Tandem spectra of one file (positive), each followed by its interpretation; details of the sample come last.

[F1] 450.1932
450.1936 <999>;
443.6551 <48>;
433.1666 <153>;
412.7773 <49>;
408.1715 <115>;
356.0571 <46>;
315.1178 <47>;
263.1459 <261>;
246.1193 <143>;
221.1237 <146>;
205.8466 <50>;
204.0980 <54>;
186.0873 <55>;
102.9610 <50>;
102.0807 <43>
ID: Mass differences fit NH3 to 433.1666. RT 1.2 min.

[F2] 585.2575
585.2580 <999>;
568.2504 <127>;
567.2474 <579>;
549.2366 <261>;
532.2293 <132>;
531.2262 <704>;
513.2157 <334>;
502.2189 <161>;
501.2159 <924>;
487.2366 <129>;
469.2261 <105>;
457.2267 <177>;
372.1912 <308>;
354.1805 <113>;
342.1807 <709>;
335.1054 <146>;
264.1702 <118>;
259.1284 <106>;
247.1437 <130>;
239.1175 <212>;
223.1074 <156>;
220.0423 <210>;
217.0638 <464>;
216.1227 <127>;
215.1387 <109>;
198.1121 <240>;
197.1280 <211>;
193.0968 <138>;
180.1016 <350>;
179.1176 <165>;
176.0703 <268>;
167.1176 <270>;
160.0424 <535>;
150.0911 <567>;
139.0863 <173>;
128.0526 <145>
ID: C26H41N4O9S+; most likely C26H40N4O9S as [M+H]+. No structure assigned. Estimated probability 0.86. RT 2.3 min.
Peak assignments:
- 128.0526 = C6H10NS+
- 139.0863 = C7H11N2O+
- 150.0911 = C9H12NO+
- 160.0424 = C6H10NO2S+
- 167.1176 = C9H15N2O+
- 176.0703 = C10H10NO2+
- 179.1176 = C10H15N2O+
- 180.1016 = C10H14NO2+
- 193.0968 = C10H13N2O2+
- 197.1280 = C10H17N2O2+
- 198.1121 = C10H16NO3+
- 215.1387 = C10H19N2O3+
- 216.1227 = C10H18NO4+
- 220.0423 = C11H10NO2S+
- 223.1074 = C11H15N2O3+
- 247.1437 = C14H19N2O2+
- 259.1284 = C11H19N2O5+
- 264.1702 = C14H22N3O2+
- 335.1054 = C16H19N2O4S+
- 342.1807 = C19H24N3O3+
- 354.1805 = C20H24N3O3+
- 372.1912 = C20H26N3O4+
- 531.2262 = C26H35N4O6S+ loss of 3 H2O
- 549.2366 = C26H37N4O7S+ loss of 2 H2O
- 567.2474 = C26H39N4O8S+ loss of H2O
- 585.2580 = precursor
Ranked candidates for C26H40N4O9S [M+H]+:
- 0.17 CC1(C)SC(C(NC(=O)Cc2ccccc2)C(=O)NCCCCNCC(=O)C(O)C(O)C(O)CO)NC1C(=O)O (in silico)
- 0.83 other

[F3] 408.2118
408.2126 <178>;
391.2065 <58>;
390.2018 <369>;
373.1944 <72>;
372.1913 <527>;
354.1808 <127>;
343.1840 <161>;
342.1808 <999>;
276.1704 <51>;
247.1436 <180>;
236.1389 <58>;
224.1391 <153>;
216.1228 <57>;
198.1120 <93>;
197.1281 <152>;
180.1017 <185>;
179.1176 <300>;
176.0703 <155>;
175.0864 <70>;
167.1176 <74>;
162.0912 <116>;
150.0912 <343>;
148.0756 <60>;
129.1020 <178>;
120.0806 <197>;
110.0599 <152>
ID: Ion formula probably C20H30N3O6+. Another ion of the same compound would help confirm this. Estimated probability 0.73. RT 2.3 min.
Peak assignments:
- 110.0599 = C6H8NO+
- 120.0806 = C8H10N+
- 129.1020 = C6H13N2O+
- 148.0756 = C9H10NO+
- 150.0912 = C9H12NO+
- 162.0912 = C10H12NO+
- 167.1176 = C9H15N2O+
- 175.0864 = C10H11N2O+
- 176.0703 = C10H10NO2+
- 179.1176 = C10H15N2O+
- 180.1017 = C10H14NO2+
- 197.1281 = C10H17N2O2+
- 198.1120 = C10H16NO3+
- 216.1228 = C10H18NO4+ loss of C10H12N2O2
- 224.1391 = C11H18N3O2+ loss of C9H12O4
- 236.1389 = C12H18N3O2+ loss of C8H12O4
- 247.1436 = C14H19N2O2+ loss of C6H11NO4
- 276.1704 = C15H22N3O2+ loss of C5H8O4
- 342.1808 = C19H24N3O3+ loss of CH6O3
- 354.1808 = C20H24N3O3+ loss of 3 H2O
- 372.1913 = C20H26N3O4+ loss of 2 H2O
- 390.2018 = C20H28N3O5+ loss of H2O
- 408.2126 = precursor

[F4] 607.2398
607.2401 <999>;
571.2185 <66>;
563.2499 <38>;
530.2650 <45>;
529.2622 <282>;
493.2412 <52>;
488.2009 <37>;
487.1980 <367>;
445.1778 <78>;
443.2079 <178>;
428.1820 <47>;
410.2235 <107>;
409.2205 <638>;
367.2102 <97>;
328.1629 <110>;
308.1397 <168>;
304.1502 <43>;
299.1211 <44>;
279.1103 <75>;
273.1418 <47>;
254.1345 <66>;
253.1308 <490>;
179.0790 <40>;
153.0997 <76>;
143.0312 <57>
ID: C26H40N4NaO9S+; most likely C26H40N4O9S as [M+Na]+. No structure assigned. Another ion of the same compound would help confirm this. Estimated probability 0.80. RT 2.3 min.
Peak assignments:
- 143.0312 = C4H8NaO4+
- 153.0997 = C6H14N2NaO+
- 179.0790 = C7H12N2NaO2+
- 253.1308 = C14H18N2NaO+
- 304.1502 = C12H22N3O6+
- 328.1629 = C16H23N3NaO3+
- 529.2622 = C25H38N4NaO7+ loss of CH2O2S
- 563.2499 = C25H40N4NaO7S+ loss of CO2
- 607.2401 = precursor

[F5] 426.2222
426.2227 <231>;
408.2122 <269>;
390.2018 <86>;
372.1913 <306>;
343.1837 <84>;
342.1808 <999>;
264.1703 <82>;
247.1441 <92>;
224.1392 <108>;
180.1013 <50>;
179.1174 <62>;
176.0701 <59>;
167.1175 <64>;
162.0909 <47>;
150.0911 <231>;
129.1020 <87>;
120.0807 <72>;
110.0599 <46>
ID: C20H32N3O7+; most likely C20H31N3O7 as [M+H]+. No structure assigned. Estimated probability 0.78. RT 2.3 min.
Peak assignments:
- 110.0599 = C6H8NO+
- 120.0807 = C8H10N+
- 129.1020 = C6H13N2O+
- 150.0911 = C9H12NO+
- 162.0909 = C10H12NO+
- 167.1175 = C9H15N2O+
- 176.0701 = C10H10NO2+
- 179.1174 = C10H15N2O+
- 180.1013 = C10H14NO2+
- 224.1392 = C11H18N3O2+
- 247.1441 = C14H19N2O2+ loss of C6H13NO5
- 264.1703 = C14H22N3O2+ loss of C6H10O5
- 342.1808 = C19H24N3O3+ loss of CH8O4
- 372.1913 = C20H26N3O4+ loss of 3 H2O
- 390.2018 = C20H28N3O5+ loss of 2 H2O
- 408.2122 = C20H30N3O6+ loss of H2O
- 426.2227 = precursor

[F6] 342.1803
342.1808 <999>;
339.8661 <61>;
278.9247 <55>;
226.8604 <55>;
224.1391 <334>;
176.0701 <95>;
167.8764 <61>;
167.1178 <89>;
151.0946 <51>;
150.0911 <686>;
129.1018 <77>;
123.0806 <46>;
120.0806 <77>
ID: Ion formula probably C19H24N3O3+. Estimated probability 0.51. RT 2.3 min.
Peak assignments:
- 120.0806 = C8H10N+
- 123.0806 = C8H11O+
- 129.1018 = C6H13N2O+
- 150.0911 = C9H12NO+ loss of C10H12N2O2
- 167.1178 = C9H15N2O+ loss of C10H9NO2
- 176.0701 = C10H10NO2+ loss of C9H14N2O
- 224.1391 = C11H18N3O2+ loss of C8H6O
- 342.1808 = precursor

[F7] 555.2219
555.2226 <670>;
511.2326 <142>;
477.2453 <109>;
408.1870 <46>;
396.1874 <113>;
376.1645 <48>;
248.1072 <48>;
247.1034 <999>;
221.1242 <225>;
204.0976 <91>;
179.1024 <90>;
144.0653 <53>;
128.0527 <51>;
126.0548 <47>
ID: Mass differences fit CO2 to 511.2326. By mass alone: 144.0653 C6H10NO3+. RT 2.4 min.

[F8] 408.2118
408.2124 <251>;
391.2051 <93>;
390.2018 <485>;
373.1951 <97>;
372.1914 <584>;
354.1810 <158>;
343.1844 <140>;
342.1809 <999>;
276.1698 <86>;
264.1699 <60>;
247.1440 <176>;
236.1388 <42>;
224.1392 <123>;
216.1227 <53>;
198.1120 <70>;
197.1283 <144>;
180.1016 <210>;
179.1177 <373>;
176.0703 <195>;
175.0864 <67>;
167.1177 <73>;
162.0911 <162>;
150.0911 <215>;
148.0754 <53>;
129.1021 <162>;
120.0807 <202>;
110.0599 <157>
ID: Ion formula probably C20H30N3O6+. Another ion of the same compound would help confirm this. Estimated probability 0.72. RT 2.6 min.
Peak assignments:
- 110.0599 = C6H8NO+
- 120.0807 = C8H10N+
- 129.1021 = C6H13N2O+
- 148.0754 = C9H10NO+
- 150.0911 = C9H12NO+
- 162.0911 = C10H12NO+
- 167.1177 = C9H15N2O+
- 175.0864 = C10H11N2O+
- 176.0703 = C10H10NO2+
- 179.1177 = C10H15N2O+
- 180.1016 = C10H14NO2+
- 197.1283 = C10H17N2O2+
- 198.1120 = C10H16NO3+
- 216.1227 = C10H18NO4+ loss of C10H12N2O2
- 224.1392 = C11H18N3O2+ loss of C9H12O4
- 236.1388 = C12H18N3O2+ loss of C8H12O4
- 247.1440 = C14H19N2O2+ loss of C6H11NO4
- 264.1699 = C14H22N3O2+ loss of C6H8O4
- 276.1698 = C15H22N3O2+ loss of C5H8O4
- 342.1809 = C19H24N3O3+ loss of CH6O3
- 354.1810 = C20H24N3O3+ loss of 3 H2O
- 372.1914 = C20H26N3O4+ loss of 2 H2O
- 390.2018 = C20H28N3O5+ loss of H2O
- 408.2124 = precursor

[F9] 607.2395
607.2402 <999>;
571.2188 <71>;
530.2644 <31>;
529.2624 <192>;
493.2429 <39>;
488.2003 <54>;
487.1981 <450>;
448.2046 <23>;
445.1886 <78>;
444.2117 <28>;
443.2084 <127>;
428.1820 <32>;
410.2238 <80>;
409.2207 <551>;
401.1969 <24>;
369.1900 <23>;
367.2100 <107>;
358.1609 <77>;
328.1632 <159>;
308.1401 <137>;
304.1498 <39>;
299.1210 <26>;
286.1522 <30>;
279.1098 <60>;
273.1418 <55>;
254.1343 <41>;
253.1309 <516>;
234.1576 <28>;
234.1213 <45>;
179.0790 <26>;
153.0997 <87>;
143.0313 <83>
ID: C26H40N4NaO9S+; most likely C26H40N4O9S as [M+Na]+. No structure assigned. Another ion of the same compound would help confirm this. Estimated probability 0.79. RT 2.6 min.
Peak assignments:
- 143.0313 = C4H8NaO4+
- 153.0997 = C6H14N2NaO+
- 179.0790 = C7H12N2NaO2+
- 234.1213 = C10H17N3NaO2+
- 234.1576 = C11H21N3NaO+
- 253.1309 = C14H18N2NaO+
- 286.1522 = C14H21N3NaO2+
- 304.1498 = C12H22N3O6+
- 328.1632 = C16H23N3NaO3+
- 529.2624 = C25H38N4NaO7+ loss of CH2O2S
- 607.2402 = precursor

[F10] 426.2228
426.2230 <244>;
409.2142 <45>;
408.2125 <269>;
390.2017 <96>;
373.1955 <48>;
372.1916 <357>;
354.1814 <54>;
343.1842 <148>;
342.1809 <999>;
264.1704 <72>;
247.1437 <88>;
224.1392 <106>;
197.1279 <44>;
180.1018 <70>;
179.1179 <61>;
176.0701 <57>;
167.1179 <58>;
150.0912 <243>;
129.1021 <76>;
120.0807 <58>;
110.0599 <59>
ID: C20H32N3O7+; most likely C20H31N3O7 as [M+H]+. No structure assigned. Estimated probability 0.78. RT 2.6 min.
Peak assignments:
- 110.0599 = C6H8NO+
- 120.0807 = C8H10N+
- 129.1021 = C6H13N2O+
- 150.0912 = C9H12NO+
- 167.1179 = C9H15N2O+
- 176.0701 = C10H10NO2+
- 179.1179 = C10H15N2O+
- 180.1018 = C10H14NO2+
- 197.1279 = C10H17N2O2+
- 224.1392 = C11H18N3O2+
- 247.1437 = C14H19N2O2+ loss of C6H13NO5
- 264.1704 = C14H22N3O2+ loss of C6H10O5
- 342.1809 = C19H24N3O3+ loss of CH8O4
- 354.1814 = C20H24N3O3+ loss of H8O4
- 372.1916 = C20H26N3O4+ loss of 3 H2O
- 390.2017 = C20H28N3O5+ loss of 2 H2O
- 408.2125 = C20H30N3O6+ loss of H2O
- 426.2230 = precursor

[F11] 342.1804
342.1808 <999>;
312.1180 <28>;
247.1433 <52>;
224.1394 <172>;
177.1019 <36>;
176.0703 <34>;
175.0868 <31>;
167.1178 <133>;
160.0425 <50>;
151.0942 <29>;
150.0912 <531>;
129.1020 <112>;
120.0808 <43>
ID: Ion formula probably C19H24N3O3+. Estimated probability 0.51. RT 2.7 min.
Peak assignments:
- 120.0808 = C8H10N+
- 129.1020 = C6H13N2O+
- 150.0912 = C9H12NO+ loss of C10H12N2O2
- 167.1178 = C9H15N2O+ loss of C10H9NO2
- 175.0868 = C10H11N2O+ loss of C9H13NO2
- 176.0703 = C10H10NO2+ loss of C9H14N2O
- 177.1019 = C10H13N2O+ loss of C9H11NO2
- 224.1394 = C11H18N3O2+ loss of C8H6O
- 247.1433 = C14H19N2O2+ loss of C5H5NO
- 342.1808 = precursor

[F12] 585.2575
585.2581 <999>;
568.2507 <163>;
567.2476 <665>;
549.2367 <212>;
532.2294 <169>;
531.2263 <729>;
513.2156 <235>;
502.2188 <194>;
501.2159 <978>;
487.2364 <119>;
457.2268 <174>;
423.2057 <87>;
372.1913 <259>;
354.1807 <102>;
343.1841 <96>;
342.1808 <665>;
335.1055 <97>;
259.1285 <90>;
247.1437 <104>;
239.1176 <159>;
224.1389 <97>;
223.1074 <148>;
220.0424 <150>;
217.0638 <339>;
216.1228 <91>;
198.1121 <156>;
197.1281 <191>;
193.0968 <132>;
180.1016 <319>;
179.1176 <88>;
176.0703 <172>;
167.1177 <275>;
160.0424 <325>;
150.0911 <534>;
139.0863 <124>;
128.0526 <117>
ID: C26H41N4O9S+; most likely C26H40N4O9S as [M+H]+. No structure assigned. Estimated probability 0.86. RT 2.7 min.
Peak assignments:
- 128.0526 = C6H10NS+
- 139.0863 = C7H11N2O+
- 150.0911 = C9H12NO+
- 160.0424 = C6H10NO2S+
- 167.1177 = C9H15N2O+
- 176.0703 = C10H10NO2+
- 179.1176 = C10H15N2O+
- 180.1016 = C10H14NO2+
- 193.0968 = C10H13N2O2+
- 197.1281 = C10H17N2O2+
- 198.1121 = C10H16NO3+
- 216.1228 = C10H18NO4+
- 220.0424 = C11H10NO2S+
- 223.1074 = C11H15N2O3+
- 224.1389 = C11H18N3O2+
- 247.1437 = C14H19N2O2+
- 259.1285 = C11H19N2O5+
- 335.1055 = C16H19N2O4S+
- 342.1808 = C19H24N3O3+
- 354.1807 = C20H24N3O3+
- 372.1913 = C20H26N3O4+
- 423.2057 = C20H31N4O4S+ loss of C6H10O5
- 531.2263 = C26H35N4O6S+ loss of 3 H2O
- 549.2367 = C26H37N4O7S+ loss of 2 H2O
- 567.2476 = C26H39N4O8S+ loss of H2O
- 585.2581 = precursor
Ranked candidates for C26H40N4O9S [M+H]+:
- 0.17 CC1(C)SC(C(NC(=O)Cc2ccccc2)C(=O)NCCCCNCC(=O)C(O)C(O)C(O)CO)NC1C(=O)O (in silico)
- 0.83 other

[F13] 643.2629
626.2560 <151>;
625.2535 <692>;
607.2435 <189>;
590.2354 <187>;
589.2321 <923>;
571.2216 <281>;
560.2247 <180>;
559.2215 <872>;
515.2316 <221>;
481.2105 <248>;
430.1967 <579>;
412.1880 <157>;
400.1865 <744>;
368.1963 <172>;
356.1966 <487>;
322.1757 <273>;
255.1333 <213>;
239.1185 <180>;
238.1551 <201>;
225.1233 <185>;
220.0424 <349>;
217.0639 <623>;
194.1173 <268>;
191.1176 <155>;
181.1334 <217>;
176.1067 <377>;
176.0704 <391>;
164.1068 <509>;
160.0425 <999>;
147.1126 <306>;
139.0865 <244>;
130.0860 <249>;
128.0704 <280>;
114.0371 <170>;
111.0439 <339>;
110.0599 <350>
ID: Mass differences fit H2O to 625.2535, 2 H2O to 607.2435, 3 H2O to 589.2321, C6H10O5 to 481.2105. By mass alone: 164.1068 C10H14NO+, 147.1126 C6H15N2O2+, 139.0865 C7H11N2O+, 130.0860 C6H12NO2+, 128.0704 C6H10NO2+, 111.0439 C6H7O2+, 110.0599 C6H8NO+. RT 2.7 min.

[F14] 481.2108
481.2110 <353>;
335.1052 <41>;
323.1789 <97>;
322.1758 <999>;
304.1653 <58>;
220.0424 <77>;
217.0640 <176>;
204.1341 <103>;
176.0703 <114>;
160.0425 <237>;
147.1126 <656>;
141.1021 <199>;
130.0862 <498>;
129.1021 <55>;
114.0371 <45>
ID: Tentatively penicilloyl polylysine, CC1(C)SC(C(NC(=O)Cc2ccccc2)C(=O)NCCCCC(N)C(=O)O)NC1C(=O)O (C22H32N4O6S, [M+H]+). Class: Carboxylic acids and derivatives. Estimated probability 0.52. RT 2.8 min.
Peak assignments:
- 114.0371 = C5H8NS+
- 129.1021 = C6H13N2O+
- 130.0862 = C6H12NO2+
- 141.1021 = C7H13N2O+
- 147.1126 = C6H15N2O2+
- 160.0425 = C6H10NO2S+
- 176.0703 = C10H10NO2+
- 204.1341 = C8H18N3O3+
- 220.0424 = C11H10NO2S+
- 304.1653 = C16H22N3O3+ loss of C6H11NO3S
- 322.1758 = C16H24N3O4+ loss of C6H9NO2S
- 335.1052 = C16H19N2O4S+ loss of C6H14N2O2
- 481.2110 = precursor
Ranked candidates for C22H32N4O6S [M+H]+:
- 0.52 penicilloyl polylysine, CC1(C)SC(C(NC(=O)Cc2ccccc2)C(=O)NCCCCC(N)C(=O)O)NC1C(=O)O
- 0.48 other

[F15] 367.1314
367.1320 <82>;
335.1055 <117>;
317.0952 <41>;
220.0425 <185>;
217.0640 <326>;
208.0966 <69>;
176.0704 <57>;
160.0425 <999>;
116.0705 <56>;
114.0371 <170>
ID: [M+H]+ of C17H22N2O5S, probably COC(=O)C(NC(=O)Cc1ccccc1)C1NC(C(=O)O)C(C)(C)S1. Class: Carboxylic acids and derivatives. Estimated probability 0.72. RT 4.2 min.
Peak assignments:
- 114.0371 = C5H8NS+
- 116.0705 = C5H10NO2+
- 160.0425 = C6H10NO2S+ from *C1NC(C(=O)O)C(C)(C)S1
- 176.0704 = C10H10NO2+ loss of C7H13NO3S
- 208.0966 = C11H14NO3+ from *C(NC(=O)Cc1ccccc1)C(=O)OC
- 220.0425 = C11H10NO2S+ loss of C6H13NO3
- 317.0952 = C16H17N2O3S+ loss of CH6O2
- 335.1055 = C16H19N2O4S+ loss of CH4O
- 367.1320 = precursor
Ranked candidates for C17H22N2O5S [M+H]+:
- 0.72 COC(=O)C(NC(=O)Cc1ccccc1)C1NC(C(=O)O)C(C)(C)S1
- 0.28 other

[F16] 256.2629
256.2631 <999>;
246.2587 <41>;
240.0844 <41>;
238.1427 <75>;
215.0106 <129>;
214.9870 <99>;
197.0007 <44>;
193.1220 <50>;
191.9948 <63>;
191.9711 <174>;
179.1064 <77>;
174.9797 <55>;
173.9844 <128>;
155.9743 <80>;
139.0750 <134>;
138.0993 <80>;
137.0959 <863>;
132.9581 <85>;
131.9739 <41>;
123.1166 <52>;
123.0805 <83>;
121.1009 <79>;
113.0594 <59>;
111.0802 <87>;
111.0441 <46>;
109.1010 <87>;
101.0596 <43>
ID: Candidate ion formulas, none certain: C16H34NO+ 0.15. RT 8.2 min.

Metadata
Organism or sample type: Mus musculus
Acquired on: Q Exactive
Study design: Primary mouse neuronal cultures were fractionated by C18 reversed-phase chromatography and the collected fractions analysed by untargeted LC-MS/MS.
Preparation in this study: Culture extracted with methanol-water (1:1), fractionated by C18 reversed-phase chromatography; fractions analysed on Q Exactive, ESI positive, C18 column, sulfadimethoxine internal standard.
Sample: extract: methanol-water (1:1), C18 fractions; material: primary neuronal culture; method: Q Exactive, C18 reverse phase, ESI positive, data-dependent MS/MS
Dataset: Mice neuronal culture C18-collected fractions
